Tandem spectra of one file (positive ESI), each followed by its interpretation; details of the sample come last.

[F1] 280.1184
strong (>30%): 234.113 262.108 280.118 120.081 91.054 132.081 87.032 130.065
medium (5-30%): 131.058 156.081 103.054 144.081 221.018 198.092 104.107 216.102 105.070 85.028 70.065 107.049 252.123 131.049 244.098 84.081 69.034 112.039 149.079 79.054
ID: Likely metal adduct ion. Eluted at 0.8 min.

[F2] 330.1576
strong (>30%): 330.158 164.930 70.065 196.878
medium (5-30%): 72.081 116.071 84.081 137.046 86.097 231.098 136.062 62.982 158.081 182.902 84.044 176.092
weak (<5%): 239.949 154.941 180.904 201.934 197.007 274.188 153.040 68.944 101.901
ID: Fragments with one fitting formula: 158.081 C7H12NO3+, 137.046 C5H5N4O+, 136.062 C5H6N5+, 116.071 C5H10NO2+, 86.097 C5H12N+, 84.081 C5H10N+, 84.044 C4H6NO+, 72.081 C4H10N+, 70.065 C4H8N+. Commonly read as 84.081 (lysine or pipecolate immonium), 70.065 (proline immonium), though other structures fit. Eluted at 0.6 min.

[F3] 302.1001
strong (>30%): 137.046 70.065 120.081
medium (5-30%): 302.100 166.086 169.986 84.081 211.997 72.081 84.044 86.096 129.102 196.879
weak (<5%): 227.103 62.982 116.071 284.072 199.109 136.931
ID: Best ion formula, uncertain: C11H21KNO6+. Another ion of the same compound would help confirm this. Eluted at 0.5 min.
Peaks:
- m/z 70.065 C4H8N+
- m/z 72.081 C4H10N+
- m/z 84.044 C4H6NO+
- m/z 84.081 C5H10N+
- m/z 86.096 C5H12N+
- m/z 120.081 C8H10N+
- m/z 166.086 C9H12NO2+
- m/z 169.986 C4H5KNO4+
- m/z 302.100 precursor

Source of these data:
Organism or sample type: Mus musculus
MS platform: Q Exactive
Study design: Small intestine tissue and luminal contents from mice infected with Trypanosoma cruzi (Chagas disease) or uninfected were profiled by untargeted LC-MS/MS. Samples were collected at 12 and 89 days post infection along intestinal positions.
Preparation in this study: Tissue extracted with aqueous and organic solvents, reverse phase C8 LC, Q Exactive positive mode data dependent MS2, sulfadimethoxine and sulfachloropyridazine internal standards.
Distance from anus: 25 cm
Setting: jejunum
Material: small intestine tissue
Treatment: uninfected control
Health: healthy
Time: 89 days post infection
Method: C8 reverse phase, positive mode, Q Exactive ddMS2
Dataset: Mice GIMap Small-Intestine Positive
Accession: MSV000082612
